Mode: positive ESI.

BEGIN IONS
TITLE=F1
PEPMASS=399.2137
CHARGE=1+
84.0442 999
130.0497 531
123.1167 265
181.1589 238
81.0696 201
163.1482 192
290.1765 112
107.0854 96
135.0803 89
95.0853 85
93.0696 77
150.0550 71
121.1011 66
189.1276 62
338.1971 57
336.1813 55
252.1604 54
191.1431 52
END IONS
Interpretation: Small ions: 163.1482 C12H19+, 135.0803 C9H11O+, 130.0497 C5H8NO3+, 123.1167 C9H15+, 121.1011 C9H13+, 107.0854 C8H11+, 95.0853 C7H11+, 93.0696 C7H9+, 84.0442 C4H6NO+, 81.0696 C6H9+. Ranked ion formulas (unconfirmed): C19H31N2O7+ (score 0.41, explains 92%). tR 8.0 min.

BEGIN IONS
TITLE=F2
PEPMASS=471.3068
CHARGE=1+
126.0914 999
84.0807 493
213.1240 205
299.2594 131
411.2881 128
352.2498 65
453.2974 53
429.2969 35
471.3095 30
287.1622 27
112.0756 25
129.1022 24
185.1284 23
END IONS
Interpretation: Ion formula probably C24H43N2O7+. Likely class: Carboxylic acids and derivatives. tR 8.1 min.
Assigned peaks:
- 84.0807 C5H10N+
- 126.0914 C7H12NO+
- 213.1240 C10H17N2O3+
- 299.2594 C21H33N+•
- 453.2974 C24H41N2O6+ (loss of H2O)
- 471.3095 C24H43N2O7+ precursor

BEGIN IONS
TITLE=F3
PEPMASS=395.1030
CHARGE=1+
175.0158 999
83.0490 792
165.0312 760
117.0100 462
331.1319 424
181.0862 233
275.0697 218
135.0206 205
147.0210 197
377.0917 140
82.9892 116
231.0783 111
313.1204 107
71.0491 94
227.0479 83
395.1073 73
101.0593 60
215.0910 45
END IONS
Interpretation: Neutral losses: H2O to 377.0917. Small ions: 83.0490 C5H7O+, 71.0491 C4H7O+. tR 8.1 min.

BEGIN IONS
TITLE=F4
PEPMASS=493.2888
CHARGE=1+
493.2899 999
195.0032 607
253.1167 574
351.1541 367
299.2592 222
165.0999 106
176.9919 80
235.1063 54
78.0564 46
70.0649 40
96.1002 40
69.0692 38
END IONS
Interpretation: Small ions: 70.0649 C4H8N+, 69.0692 C5H9+. tR 8.1 min.

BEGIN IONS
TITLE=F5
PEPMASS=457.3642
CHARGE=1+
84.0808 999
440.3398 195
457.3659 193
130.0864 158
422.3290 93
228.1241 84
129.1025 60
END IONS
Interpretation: Likely formula C25H48N2O5 ([M+H]+, ion C25H49N2O5+). tR 8.1 min.
Assigned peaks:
- 84.0808 C5H10N+
- 129.1025 C6H13N2O+
- 130.0864 C6H12NO2+
- 457.3659 C25H49N2O5+ precursor

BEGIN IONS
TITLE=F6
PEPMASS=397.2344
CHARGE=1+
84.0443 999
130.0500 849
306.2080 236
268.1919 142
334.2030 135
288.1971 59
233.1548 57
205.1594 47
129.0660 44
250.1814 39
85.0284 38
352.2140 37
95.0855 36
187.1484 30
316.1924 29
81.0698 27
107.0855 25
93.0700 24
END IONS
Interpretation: Likely formula C20H32N2O6 ([M+H]+, ion C20H33N2O6+). tR 8.1 min.
Assigned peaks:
- 84.0443 C4H6NO+
- 129.0660 C5H9N2O2+
- 130.0500 C5H8NO3+
- 205.1594 C14H21O+

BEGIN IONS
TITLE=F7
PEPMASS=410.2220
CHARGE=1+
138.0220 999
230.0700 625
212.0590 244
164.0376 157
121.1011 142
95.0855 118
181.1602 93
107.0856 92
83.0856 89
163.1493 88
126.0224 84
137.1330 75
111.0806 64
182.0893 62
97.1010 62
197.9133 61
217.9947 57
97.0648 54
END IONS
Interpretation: Small ions: 137.1330 C10H17+, 121.1011 C9H13+, 111.0806 C7H11O+, 107.0856 C8H11+, 97.1010 C7H13+, 97.0648 C6H9O+, 95.0855 C7H11+, 83.0856 C6H11+. tR 8.1 min.

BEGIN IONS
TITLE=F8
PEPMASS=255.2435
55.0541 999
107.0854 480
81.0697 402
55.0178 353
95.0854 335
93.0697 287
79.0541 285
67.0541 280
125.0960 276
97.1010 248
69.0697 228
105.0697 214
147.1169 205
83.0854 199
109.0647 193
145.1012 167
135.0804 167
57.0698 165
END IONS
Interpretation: Ion formula probably C15H31N2O+. A better scan would help confirm this. tR 8.1 min.
Assigned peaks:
- 55.0178 C3H3O+
- 55.0541 C4H7+
- 57.0698 C4H9+
- 67.0541 C5H7+
- 69.0697 C5H9+
- 79.0541 C6H7+
- 81.0697 C6H9+
- 83.0854 C6H11+
- 93.0697 C7H9+
- 95.0854 C7H11+
- 97.1010 C7H13+
- 105.0697 C8H9+
- 107.0854 C8H11+
- 109.0647 C7H9O+
- 125.0960 C8H13O+
- 135.0804 C9H11O+

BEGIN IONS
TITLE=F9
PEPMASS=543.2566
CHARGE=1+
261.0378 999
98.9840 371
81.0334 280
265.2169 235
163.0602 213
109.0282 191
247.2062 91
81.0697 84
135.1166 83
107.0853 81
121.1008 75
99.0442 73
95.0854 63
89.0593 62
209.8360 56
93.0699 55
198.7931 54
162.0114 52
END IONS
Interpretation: Ranked ion formulas (unconfirmed): C28H40NaO9+ (score 0.51, explains 87%). If right, neutral C28H40O9, [M+Na]+. If C28H40NaO9+: main product ions: 265.2169 C17H29O2+, 261.0378 C11H10NaO6+, 247.2062 C17H27O+, 163.0602 C6H11O5+, 135.1166 C10H15+, 121.1008 C9H13+, 109.0282 C6H5O2+, 107.0853 C8H11+, 99.0442 C5H7O2+, 95.0854 C7H11+, 93.0699 C7H9+, 89.0593 C4H9O2+, 81.0697 C6H9+, 81.0334 C5H5O+. tR 8.2 min.

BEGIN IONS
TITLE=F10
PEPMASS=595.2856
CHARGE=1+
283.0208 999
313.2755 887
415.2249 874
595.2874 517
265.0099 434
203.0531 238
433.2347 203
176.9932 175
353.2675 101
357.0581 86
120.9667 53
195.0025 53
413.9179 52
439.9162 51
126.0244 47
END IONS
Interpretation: Probably LPI 16:0, C25H49O12P, as [M+Na]+. tR 8.2 min.
Assigned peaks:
- 176.9932 C3H7NaO5P+
- 195.0025 C3H9NaO6P+
- 203.0531 C6H12NaO6+
- 357.0581 C11H18O11P+
- 433.2347 C21H38O7P+
- 595.2874 C25H49NaO12P+ precursor

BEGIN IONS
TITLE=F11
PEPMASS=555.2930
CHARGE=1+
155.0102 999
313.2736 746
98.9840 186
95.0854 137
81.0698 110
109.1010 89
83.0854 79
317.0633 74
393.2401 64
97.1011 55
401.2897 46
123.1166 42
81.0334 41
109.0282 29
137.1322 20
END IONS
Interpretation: Probably LPI 16:0, C25H49O12P, as [M+H-H2O]+. tR 8.3 min.
Assigned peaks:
- 81.0334 C5H5O+
- 81.0698 C6H9+
- 83.0854 C6H11+
- 95.0854 C7H11+
- 97.1011 C7H13+
- 98.9840 H4O4P+
- 109.1010 C8H13+
- 123.1166 C9H15+
- 155.0102 C3H8O5P+
- 313.2736 C19H37O3+
- 317.0633 C9H18O10P+
- 393.2401 C19H38O6P+
- 401.2897 C22H41O6+

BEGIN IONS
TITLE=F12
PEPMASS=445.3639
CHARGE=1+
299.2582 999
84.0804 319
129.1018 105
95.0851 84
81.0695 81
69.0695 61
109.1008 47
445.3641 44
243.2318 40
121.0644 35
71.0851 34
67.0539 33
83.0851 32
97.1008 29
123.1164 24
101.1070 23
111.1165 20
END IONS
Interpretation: Ion formula probably C24H49N2O5+. tR 8.3 min.
Assigned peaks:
- 69.0695 C5H9+
- 81.0695 C6H9+
- 84.0804 C5H10N+
- 95.0851 C7H11+
- 109.1008 C8H13+
- 129.1018 C6H13N2O+
- 243.2318 C15H31O2+
- 299.2582 C18H35O3+
- 445.3641 C24H49N2O5+ precursor

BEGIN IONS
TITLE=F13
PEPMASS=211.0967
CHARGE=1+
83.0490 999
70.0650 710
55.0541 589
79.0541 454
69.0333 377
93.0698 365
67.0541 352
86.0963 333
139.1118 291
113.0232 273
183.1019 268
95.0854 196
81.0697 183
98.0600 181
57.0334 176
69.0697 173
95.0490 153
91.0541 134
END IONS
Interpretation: Neutral losses: CO to 183.1019, C5H8O4 to 79.0541. Small ions: 139.1118 C9H15O+, 113.0232 C5H5O3+, 95.0854 C7H11+, 95.0490 C6H7O+, 93.0698 C7H9+, 91.0541 C7H7+, 83.0490 C5H7O+, 81.0697 C6H9+, 79.0541 C6H7+, 70.0650 C4H8N+, 69.0697 C5H9+, 69.0333 C4H5O+, 67.0541 C5H7+, 57.0334 C3H5O+, 55.0541 C4H7+. tR 8.3 min.

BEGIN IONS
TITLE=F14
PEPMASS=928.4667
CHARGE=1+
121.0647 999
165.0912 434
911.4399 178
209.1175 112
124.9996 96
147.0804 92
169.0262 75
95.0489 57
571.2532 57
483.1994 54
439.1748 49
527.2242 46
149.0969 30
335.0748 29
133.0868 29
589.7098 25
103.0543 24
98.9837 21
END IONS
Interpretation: Neutral losses: NH3 to 911.4399. Small ions: 121.0647 C8H9O+, 95.0489 C6H7O+. tR 8.3 min.

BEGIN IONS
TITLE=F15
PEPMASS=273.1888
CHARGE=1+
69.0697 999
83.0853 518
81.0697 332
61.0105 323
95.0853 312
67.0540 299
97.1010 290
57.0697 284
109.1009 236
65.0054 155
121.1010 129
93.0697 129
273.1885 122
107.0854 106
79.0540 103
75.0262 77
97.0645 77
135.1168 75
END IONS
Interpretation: Ranked ion formulas (unconfirmed): C15H29O2S+ (score 0.88, explains 100%). If C15H29O2S+: fragment formulas: 135.1168 C10H15+, 121.1010 C9H13+, 109.1009 C8H13+, 107.0854 C8H11+, 97.1010 C7H13+, 97.0645 C6H9O+, 95.0853 C7H11+, 93.0697 C7H9+, 83.0853 C6H11+, 81.0697 C6H9+, 79.0540 C6H7+, 75.0262 C3H7S+, 69.0697 C5H9+, 67.0540 C5H7+, 65.0054 CH5OS+, 61.0105 C2H5S+, 57.0697 C4H9+. tR 8.4 min.

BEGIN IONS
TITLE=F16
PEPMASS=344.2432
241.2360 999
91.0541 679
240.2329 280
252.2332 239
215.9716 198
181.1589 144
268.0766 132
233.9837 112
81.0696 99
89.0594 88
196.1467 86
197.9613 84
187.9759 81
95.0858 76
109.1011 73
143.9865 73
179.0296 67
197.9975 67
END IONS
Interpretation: Ion formula probably C18H34NO5+. tR 8.4 min.

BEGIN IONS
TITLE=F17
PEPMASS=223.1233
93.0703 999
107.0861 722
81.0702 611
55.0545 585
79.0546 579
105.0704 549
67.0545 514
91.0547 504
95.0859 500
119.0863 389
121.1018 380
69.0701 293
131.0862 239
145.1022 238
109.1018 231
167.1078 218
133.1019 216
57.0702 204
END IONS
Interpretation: Ranked ion formulas (unconfirmed): C15H15N2+ (score 0.83, explains 68%). If right, neutral C15H14N2, [M+H]+. If C15H15N2+: fragment formulas: 131.0862 C10H11+, 119.0863 C9H11+, 107.0861 C8H11+, 105.0704 C8H9+, 95.0859 C7H11+, 93.0703 C7H9+, 91.0547 C7H7+, 81.0702 C6H9+, 79.0546 C6H7+, 69.0701 C5H9+, 67.0545 C5H7+, 57.0702 C4H9+, 55.0545 C4H7+. tR 8.4 min.

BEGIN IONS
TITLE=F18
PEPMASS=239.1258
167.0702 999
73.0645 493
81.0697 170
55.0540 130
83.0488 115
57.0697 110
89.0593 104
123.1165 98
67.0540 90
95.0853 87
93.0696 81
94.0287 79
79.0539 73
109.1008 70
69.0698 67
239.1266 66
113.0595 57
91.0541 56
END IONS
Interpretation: Ion formula probably C11H20NaO4+. The call may need more than this one scan. tR 8.4 min.
Assigned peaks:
- 55.0540 C4H7+
- 57.0697 C4H9+
- 67.0540 C5H7+
- 69.0698 C5H9+
- 73.0645 C4H9O+
- 79.0539 C6H7+
- 81.0697 C6H9+
- 83.0488 C5H7O+
- 89.0593 C4H9O2+
- 91.0541 C7H7+
- 93.0696 C7H9+
- 95.0853 C7H11+
- 109.1008 C8H13+
- 113.0595 C6H9O2+
- 123.1165 C9H15+
- 239.1266 C11H20NaO4+ precursor

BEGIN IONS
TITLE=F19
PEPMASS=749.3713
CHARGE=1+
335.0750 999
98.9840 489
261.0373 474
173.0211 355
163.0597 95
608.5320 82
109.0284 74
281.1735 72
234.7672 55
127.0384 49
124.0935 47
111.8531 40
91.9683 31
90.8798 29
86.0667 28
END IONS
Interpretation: Likely LPIM1(17:0/0:0), CCCCCCCCCCCCCCCCC(=O)OCC(O)COP(=O)(O)OC1C(O)C(O)C(O)C(O)C1OC1OC(CO)C(O)C(O)C1O or a close isomer (C32H61O17P, [M+H]+). tR 8.4 min.
Assigned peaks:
- 98.9840 H4O4P+
- 109.0284 C6H5O2+
- 127.0384 C6H7O3+
- 163.0597 C6H11O5+
- 173.0211 C3H10O6P+
- 261.0373 C6H14O9P+
- 281.1735 C16H25O4+
Structure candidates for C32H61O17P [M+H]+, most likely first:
- 0.73 LPIM1(17:0/0:0), CCCCCCCCCCCCCCCCC(=O)OCC(O)COP(=O)(O)OC1C(O)C(O)C(O)C(O)C1OC1OC(CO)C(O)C(O)C1O
- 0.27 something else

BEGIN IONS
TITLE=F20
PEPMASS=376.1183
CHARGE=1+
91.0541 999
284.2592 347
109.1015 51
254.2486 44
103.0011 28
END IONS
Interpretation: Small ions: 109.1015 C8H13+, 91.0541 C7H7+. tR 8.5 min.

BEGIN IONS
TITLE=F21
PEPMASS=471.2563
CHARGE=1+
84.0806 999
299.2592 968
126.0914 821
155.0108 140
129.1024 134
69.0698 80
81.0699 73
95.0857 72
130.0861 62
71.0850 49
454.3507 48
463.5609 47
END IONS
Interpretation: Small ions: 130.0861 C6H12NO2+, 129.1024 C6H13N2O+, 126.0914 C7H12NO+, 95.0857 C7H11+, 84.0806 C5H10N+, 81.0699 C6H9+, 69.0698 C5H9+. tR 8.5 min.

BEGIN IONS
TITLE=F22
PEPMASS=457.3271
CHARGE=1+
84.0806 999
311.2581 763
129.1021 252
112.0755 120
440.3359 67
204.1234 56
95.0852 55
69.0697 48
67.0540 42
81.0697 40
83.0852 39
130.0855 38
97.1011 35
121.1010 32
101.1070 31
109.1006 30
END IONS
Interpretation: Small ions: 129.1021 C6H13N2O+, 112.0755 C6H10NO+, 95.0852 C7H11+, 84.0806 C5H10N+. Ranked ion formulas (unconfirmed): C24H45N2O6+ (score 0.32, explains 91%). tR 8.5 min.

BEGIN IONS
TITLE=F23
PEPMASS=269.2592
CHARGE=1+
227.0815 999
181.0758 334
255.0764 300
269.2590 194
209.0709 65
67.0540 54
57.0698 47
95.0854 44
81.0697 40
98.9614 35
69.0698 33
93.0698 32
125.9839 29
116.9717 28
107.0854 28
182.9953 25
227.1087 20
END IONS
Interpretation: Ion formula probably C16H33N2O+. A better scan would help confirm this. Some main peaks are unassigned, so the spectrum may be mixed. tR 8.5 min.

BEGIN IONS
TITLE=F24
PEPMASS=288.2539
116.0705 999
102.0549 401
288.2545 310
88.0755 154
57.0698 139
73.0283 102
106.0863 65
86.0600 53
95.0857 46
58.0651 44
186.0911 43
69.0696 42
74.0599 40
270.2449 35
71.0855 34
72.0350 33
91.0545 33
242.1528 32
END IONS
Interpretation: Likely 2-(dodecylamino)-3-hydroxybutanoic acid, CCCCCCCCCCCCNC(C(=O)O)C(C)O or a close isomer (C16H33NO3, [M+H]+). tR 8.5 min.
Assigned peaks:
- 57.0698 C4H9+
- 58.0651 C3H8N+
- 69.0696 C5H9+
- 73.0283 C3H5O2+
- 74.0599 C3H8NO+
- 86.0600 C4H8NO+
- 88.0755 C4H10NO+
- 95.0857 C7H11+
- 102.0549 C4H8NO2+
- 106.0863 C4H12NO2+
- 116.0705 C5H10NO2+
- 288.2545 C16H34NO3+ precursor
Structure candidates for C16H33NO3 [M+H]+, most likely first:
- 0.33 2-(dodecylamino)-3-hydroxybutanoic acid, CCCCCCCCCCCCNC(C(=O)O)C(C)O
- 0.06 3-[2-hydroxydodecyl(methyl)amino]propanoic acid, CCCCCCCCCCC(O)CN(C)CCC(=O)O
- 0.61 something else

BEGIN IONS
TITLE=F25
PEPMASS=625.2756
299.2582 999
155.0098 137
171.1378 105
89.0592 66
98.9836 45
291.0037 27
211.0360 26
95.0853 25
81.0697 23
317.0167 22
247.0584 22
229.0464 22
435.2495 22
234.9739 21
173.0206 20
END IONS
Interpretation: Ion formula probably C24H51O14P2+. Likely class: Glycerophospholipids. tR 8.5 min.
Assigned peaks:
- 89.0592 C4H9O2+
- 98.9836 H4O4P+
- 155.0098 C3H8O5P+
- 171.1378 C10H19O2+
- 299.2582 C18H35O3+

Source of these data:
Organism: Streptomyces coelicolor
MS platform: Orbitrap ID-X
Preparation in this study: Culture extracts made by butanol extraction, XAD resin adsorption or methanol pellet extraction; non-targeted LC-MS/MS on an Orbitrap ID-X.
Extract: butanol
Method: Orbitrap ID-X LC-MS/MS
Project: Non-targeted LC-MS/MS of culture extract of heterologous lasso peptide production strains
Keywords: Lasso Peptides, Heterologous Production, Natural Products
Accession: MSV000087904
